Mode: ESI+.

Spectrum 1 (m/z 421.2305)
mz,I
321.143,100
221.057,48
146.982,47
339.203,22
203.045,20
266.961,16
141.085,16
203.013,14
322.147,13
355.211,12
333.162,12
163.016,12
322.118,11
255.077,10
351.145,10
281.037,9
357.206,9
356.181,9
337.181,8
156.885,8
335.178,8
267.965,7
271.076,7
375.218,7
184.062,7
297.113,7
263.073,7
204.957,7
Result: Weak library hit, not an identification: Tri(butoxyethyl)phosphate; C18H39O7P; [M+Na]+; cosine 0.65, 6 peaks. Formula: undetermined. Observed at 12.6 min.

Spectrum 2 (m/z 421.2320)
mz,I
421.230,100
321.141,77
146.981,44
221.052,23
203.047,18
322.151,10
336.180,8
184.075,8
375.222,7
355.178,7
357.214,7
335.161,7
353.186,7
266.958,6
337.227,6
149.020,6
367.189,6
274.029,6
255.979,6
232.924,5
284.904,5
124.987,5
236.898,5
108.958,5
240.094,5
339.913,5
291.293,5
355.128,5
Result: [M+Na]+ of C18H39O7P; best candidate, uncertain: Tri(butoxyethyl)phosphate, CCCCOCCOP(=O)(OCCOCCCC)OCCOCCCC. Class: Organic phosphoric acids and derivatives. Observed at 12.7 min.
Peak formulas, by exact mass: 421.230 C18H39NaO7P+ (precursor); 357.214 C17H35NaO4P+ (CH2O2 + H2O lost); 321.141 C12H27NaO6P+; 146.981 C2H5NaO4P+
Candidates for C18H39O7P [M+Na]+, with the chance of each: 0.64 Tri(butoxyethyl)phosphate, CCCCOCCOP(=O)(OCCOCCCC)OCCOCCCC; 0.36 something else

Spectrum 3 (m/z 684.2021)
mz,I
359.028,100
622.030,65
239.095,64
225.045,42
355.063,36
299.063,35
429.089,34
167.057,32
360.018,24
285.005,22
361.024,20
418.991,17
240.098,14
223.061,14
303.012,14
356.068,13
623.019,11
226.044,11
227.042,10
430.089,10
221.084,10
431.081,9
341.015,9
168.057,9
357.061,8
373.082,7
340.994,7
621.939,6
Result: Likely siloxane background ion. This scan alone may not settle the call. Observed at 13.1 min.

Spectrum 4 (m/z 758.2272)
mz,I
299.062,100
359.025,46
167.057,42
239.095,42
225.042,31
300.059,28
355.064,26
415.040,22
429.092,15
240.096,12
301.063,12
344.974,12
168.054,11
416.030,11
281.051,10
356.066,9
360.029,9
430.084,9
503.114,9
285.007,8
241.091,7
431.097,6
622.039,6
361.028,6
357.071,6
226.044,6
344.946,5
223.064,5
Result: Likely siloxane background ion. Observed at 13.7 min.

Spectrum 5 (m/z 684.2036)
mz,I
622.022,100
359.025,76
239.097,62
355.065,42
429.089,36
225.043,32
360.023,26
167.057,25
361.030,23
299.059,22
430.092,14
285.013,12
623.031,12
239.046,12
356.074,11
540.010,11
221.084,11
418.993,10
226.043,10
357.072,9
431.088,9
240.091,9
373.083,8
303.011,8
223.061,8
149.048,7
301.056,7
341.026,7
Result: Likely siloxane background ion. Observed at 13.7 min.

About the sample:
Source given for the study: animalia
Acquired on: maXis
Preparation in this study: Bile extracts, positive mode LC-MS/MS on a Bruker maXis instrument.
Material: bile
Method: positive mode LC-MS/MS, maXis
Project: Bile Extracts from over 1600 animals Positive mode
